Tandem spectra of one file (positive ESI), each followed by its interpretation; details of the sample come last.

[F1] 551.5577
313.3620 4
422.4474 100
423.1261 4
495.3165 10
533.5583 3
Composition C35H71N2O2+; not identified further. This scan alone may not settle the call. Observed at 3863 s.

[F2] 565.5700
281.3007 89 C18H37N2+
282.2747 19
299.3163 26
309.3326 100 C20H41N2+
310.2778 19 C19H36NO2+
327.3216 31
509.2056 8
547.5933 23
[M+H]+ of C36H72N2O2; a weak lead is N-[2-(hexadecanoylamino)ethyl]octadecanamide, CCCCCCCCCCCCCCCCCC(=O)NCCNC(=O)CCCCCCCCCCCCCCC or something close to it. This scan alone may not settle the call. Confidence 0.69. Observed at 3805 s.
Candidates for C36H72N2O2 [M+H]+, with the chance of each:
N-[2-(hexadecanoylamino)ethyl]octadecanamide, CCCCCCCCCCCCCCCCCC(=O)NCCNC(=O)CCCCCCCCCCCCCCC, p=0.69
none of these, p=0.31

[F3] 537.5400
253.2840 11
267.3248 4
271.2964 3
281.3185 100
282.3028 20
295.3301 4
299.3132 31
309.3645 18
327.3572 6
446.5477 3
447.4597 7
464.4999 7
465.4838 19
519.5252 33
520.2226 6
Composition C34H69N2O2+; not identified further. This scan alone may not settle the call. Observed at 3841 s.

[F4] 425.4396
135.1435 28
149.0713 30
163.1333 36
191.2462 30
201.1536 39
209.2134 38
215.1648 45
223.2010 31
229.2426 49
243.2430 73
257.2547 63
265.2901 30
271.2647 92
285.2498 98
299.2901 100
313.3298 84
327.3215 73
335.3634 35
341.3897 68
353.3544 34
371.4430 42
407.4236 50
Composition C28H57O2+; not identified further. This scan alone may not settle the call. Much of the strong signal is not assigned to this ion. Observed at 3890 s.

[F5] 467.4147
95.0867 30 C7H11+
97.1023 23 C7H13+
109.1024 28 C8H13+
111.1181 14 C8H15+
121.1026 15 C9H13+
123.1182 17 C9H15+
135.1183 16 C10H15+
137.1339 11 C10H17+
139.1133 11 C9H15O+
149.1341 14 C11H17+
153.1292 11 C10H17O+
163.1500 10 C12H19+
167.1449 10 C11H19O+
331.3396 13 C24H43+
349.3502 28 C24H45O+
359.3349 33
375.3301 15
377.3454 100 C25H45O2+ (loss of C4H10O2)
395.3558 16 C25H47O3+ (loss of C4H8O)
413.3668 84 C25H49O4+ (loss of C4H6)
449.4040 20 C29H53O3+ (loss of H2O)
467.4138 85 precursor
Best ion formula, uncertain: C29H55O4+. Confidence 0.76. Observed at 3845 s.

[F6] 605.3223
159.0786 5
213.1769 3
215.1310 10
223.0528 9
241.1203 11
243.2180 7
271.2236 41
279.1195 46
297.1379 17
335.1935 100
335.8094 4
343.1160 5
353.1877 6
399.1945 4
437.1355 6 C21H27O6P2+
493.2115 25
549.2679 66
Likely Bis (2,4-di-tert-butylphenyl) pentaerythritol diphosphite, CC(C)(C)c1ccc(OP2OCC3(CO2)COP(Oc2ccc(C(C)(C)C)cc2C(C)(C)C)OC3)c(C(C)(C)C)c1 (C33H50O6P2, [M+H]+). This scan alone may not settle the call. Confidence 0.73. Observed at 3892 s.
Candidates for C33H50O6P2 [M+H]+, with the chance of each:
Bis (2,4-di-tert-butylphenyl) pentaerythritol diphosphite, CC(C)(C)c1ccc(OP2OCC3(CO2)COP(Oc2ccc(C(C)(C)C)cc2C(C)(C)C)OC3)c(C(C)(C)C)c1, p=0.73
none of these, p=0.27

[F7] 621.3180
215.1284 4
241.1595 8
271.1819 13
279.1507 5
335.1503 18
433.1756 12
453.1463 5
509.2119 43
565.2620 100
Composition C33H51O7P2+; not identified further. This scan alone may not settle the call. Observed at 3872 s.

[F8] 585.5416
282.2823 4
301.2675 28 C20H33N2+
302.2513 100 C20H32NO+
309.3299 25 C20H41N2+
310.3139 97 C20H40NO+
319.2781 47 C20H35N2O+
327.3405 44 C20H43N2O+
330.2824 4 C22H36NO+
585.5422 6 precursor
C38H69N2O2+; most likely C38H68N2O2 as [M+H]+. No structure assigned. Confidence 0.88. Observed at 3802 s.

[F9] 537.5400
97.1023 3
253.2670 5 C16H33N2+
254.2507 15 C16H32NO+
271.2776 12 C16H35N2O+
281.2985 42 C18H37N2+
282.2824 98 C18H36NO+
299.3091 100 C18H39N2O+
309.3298 6 C20H41N2+
310.3137 16 C20H40NO+
313.3242 3
327.3404 15 C20H43N2O+
447.4236 7
483.4460 3
537.5432 16 precursor
C34H69N2O2+; most likely C34H68N2O2 as [M+H]+. No structure assigned. Confidence 0.98. Observed at 3840 s.
Candidates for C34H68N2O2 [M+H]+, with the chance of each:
N-[2-(hexadecanoylamino)ethyl]hexadecanamide, CCCCCCCCCCCCCCCC(=O)NCCNC(=O)CCCCCCCCCCCCCCC, p=0.30
CCCCCCCCCCCCCCCCCC(=O)NCCNC(=O)CCCCCCCCCCCCC (in silico), p=0.04
none of these, p=0.66

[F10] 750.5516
361.2681 23
364.2665 74
387.3077 34
390.2679 100 C23H36NO4+
390.8702 4
609.6095 5
732.5291 25
Composition C43H77NO7P+; not identified further. This scan alone may not settle the call. Confidence 0.96. Observed at 3847 s.

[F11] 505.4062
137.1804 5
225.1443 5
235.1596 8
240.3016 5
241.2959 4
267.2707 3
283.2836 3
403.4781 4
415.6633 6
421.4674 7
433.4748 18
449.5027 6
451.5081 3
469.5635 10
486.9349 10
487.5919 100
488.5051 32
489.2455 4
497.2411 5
Best ion formula, uncertain: C30H53N2O4+. This scan alone may not settle the call. Much of the strong signal is not assigned to this ion. Observed at 3859 s.

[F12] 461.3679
92.0215 7
95.0869 30 C7H11+
97.1028 14 C7H13+
109.1025 32 C8H13+
111.1184 12 C8H15+
123.1185 18 C9H15+
137.1344 10 C10H17+
149.0251 100 C8H5O3+
149.1350 10 C11H17+
171.9492 6
176.0983 7
179.1842 7
181.1266 7
195.2146 6 C14H27+
233.2282 7 C17H29+
437.3849 9
443.3925 10
443.4699 12
Best ion formula, uncertain: C29H49O4+. Class: Benzene and substituted derivatives. This scan alone may not settle the call. Confidence 0.79. Observed at 3874 s.
Candidates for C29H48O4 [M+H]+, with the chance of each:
2-henicosoxycarbonylbenzoic acid, CCCCCCCCCCCCCCCCCCCCCOC(=O)c1ccccc1C(=O)O, p=0.08
1-O-decyl 2-O-undecyl benzene-1,2-dicarboxylate, CCCCCCCCCCCOC(=O)c1ccccc1C(=O)OCCCCCCCCCC, p=0.05
none of these, p=0.87

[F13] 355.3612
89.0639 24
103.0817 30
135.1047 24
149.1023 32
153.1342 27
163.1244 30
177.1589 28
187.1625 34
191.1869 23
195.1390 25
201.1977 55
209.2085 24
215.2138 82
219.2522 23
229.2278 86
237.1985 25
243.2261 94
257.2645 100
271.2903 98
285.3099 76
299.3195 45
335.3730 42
Composition C23H47O2+; not identified further. This scan alone may not settle the call. Much of the strong signal is not assigned to this ion. Observed at 3844 s.

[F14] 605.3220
159.0582 4
213.1258 3
215.1245 10
223.0416 9
241.0951 12
243.1757 6 C17H23O+
271.2230 44
279.1258 44
297.1217 19
335.1378 100
335.7831 4
343.0812 4
353.1904 6
399.1997 3
437.1513 5
493.2301 24 C26H39O5P2+
549.2170 68
Likely Bis (2,4-di-tert-butylphenyl) pentaerythritol diphosphite, CC(C)(C)c1ccc(OP2OCC3(CO2)COP(Oc2ccc(C(C)(C)C)cc2C(C)(C)C)OC3)c(C(C)(C)C)c1 (C33H50O6P2, [M+H]+). This scan alone may not settle the call. Confidence 0.73. Observed at 3828 s.
Candidates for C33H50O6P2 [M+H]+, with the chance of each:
Bis (2,4-di-tert-butylphenyl) pentaerythritol diphosphite, CC(C)(C)c1ccc(OP2OCC3(CO2)COP(Oc2ccc(C(C)(C)C)cc2C(C)(C)C)OC3)c(C(C)(C)C)c1, p=0.73
none of these, p=0.27

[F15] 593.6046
309.3300 24 C20H41N2+
310.3138 100 C20H40NO+
327.3405 44 C20H43N2O+
[M+H]+ of C38H76N2O2; a weak lead is CCCCCCCCCCCCCCCCCC(=O)NCCNC(=O)CCCCCCCCCCCCCCCCC or something close to it. This scan alone may not settle the call. Confidence 0.57. Observed at 3829 s.
Candidates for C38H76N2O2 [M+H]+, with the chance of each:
CCCCCCCCCCCCCCCCCC(=O)NCCNC(=O)CCCCCCCCCCCCCCCCC, p=0.57
none of these, p=0.43

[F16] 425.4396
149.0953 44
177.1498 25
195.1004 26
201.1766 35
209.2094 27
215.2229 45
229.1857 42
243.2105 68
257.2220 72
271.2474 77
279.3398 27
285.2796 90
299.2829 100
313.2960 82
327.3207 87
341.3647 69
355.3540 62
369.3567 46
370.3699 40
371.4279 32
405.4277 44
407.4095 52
Composition C28H57O2+; not identified further. This scan alone may not settle the call. Much of the strong signal is not assigned to this ion. Observed at 3888 s.

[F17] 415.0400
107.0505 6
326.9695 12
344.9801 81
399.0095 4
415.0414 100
Likely inorganic or metal-containing ion. Confidence 0.80. Observed at 3796 s.

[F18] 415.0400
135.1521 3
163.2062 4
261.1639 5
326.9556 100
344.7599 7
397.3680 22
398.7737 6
Likely inorganic or metal-containing ion. This scan alone may not settle the call. Confidence 0.78. Observed at 3797 s.

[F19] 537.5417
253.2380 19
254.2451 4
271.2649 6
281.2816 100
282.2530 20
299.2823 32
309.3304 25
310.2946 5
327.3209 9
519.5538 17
Composition C34H69N2O2+; not identified further. This scan alone may not settle the call. Observed at 3903 s.

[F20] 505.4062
95.0867 80 C7H11+
97.1024 100 C7H13+
107.0863 24 C8H11+
109.1026 86 C8H13+
111.1179 66 C8H15+
121.1026 32 C9H13+
123.1180 56 C9H15+
125.1342 26 C9H17+
135.1180 35 C10H15+
137.1338 39 C10H17+
149.1344 29 C11H17+
163.1507 23 C12H19+
225.1506 48 C13H21O3+
240.0889 15
240.2733 29 C16H34N+
260.8654 14
270.8024 14
270.8271 14
369.1810 17
433.4451 32
Best ion formula, uncertain: C30H53N2O4+. This scan alone may not settle the call. Confidence 0.82. Observed at 3858 s.
Candidates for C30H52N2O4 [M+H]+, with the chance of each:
bis(3-cyclohexyl-3-pentylazetidin-1-yl), CCCCCC1(C2CCCCC2)CN(OC(=O)C(=O)ON2CC(CCCCC)(C3CCCCC3)C2)C1, p=0.12
none of these, p=0.88

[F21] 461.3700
95.0494 8 C6H7O+
95.0866 25 C7H11+
96.0263 7
97.1022 18 C7H13+
109.1023 24 C8H13+
111.1187 10 C8H15+
114.9780 6
121.1035 8 C9H13+
123.1186 14 C9H15+
135.1184 11 C10H15+
149.0248 100 C8H5O3+
176.0812 9
197.1673 11
198.2232 19
328.1076 8
346.9341 7
366.4400 7
443.4285 17
443.4720 10
Best ion formula, uncertain: C29H49O4+. This scan alone may not settle the call. Confidence 0.82. Observed at 3810 s.

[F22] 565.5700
281.3165 87
282.2919 19
299.3186 27
309.3434 100
310.2807 17 C19H36NO2+
327.3264 33 C21H43O2+
509.2409 9
547.6127 21
[M+H]+ of C36H72N2O2; a weak lead is N-[2-(hexadecanoylamino)ethyl]octadecanamide, CCCCCCCCCCCCCCCCCC(=O)NCCNC(=O)CCCCCCCCCCCCCCC or something close to it. This scan alone may not settle the call. Confidence 0.69. Observed at 3867 s.
Candidates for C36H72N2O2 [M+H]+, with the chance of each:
N-[2-(hexadecanoylamino)ethyl]octadecanamide, CCCCCCCCCCCCCCCCCC(=O)NCCNC(=O)CCCCCCCCCCCCCCC, p=0.69
none of these, p=0.31

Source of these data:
Species: Mus musculus
Mass spectrometer: LTQ Orbitrap Velos
Study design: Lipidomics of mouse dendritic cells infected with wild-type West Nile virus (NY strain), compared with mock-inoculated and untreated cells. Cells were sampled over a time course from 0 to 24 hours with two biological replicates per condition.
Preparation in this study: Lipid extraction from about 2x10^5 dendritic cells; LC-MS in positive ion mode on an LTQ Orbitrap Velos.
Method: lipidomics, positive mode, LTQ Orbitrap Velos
Material: dendritic cells
Treatment: untreated
Time: 0 h
Title: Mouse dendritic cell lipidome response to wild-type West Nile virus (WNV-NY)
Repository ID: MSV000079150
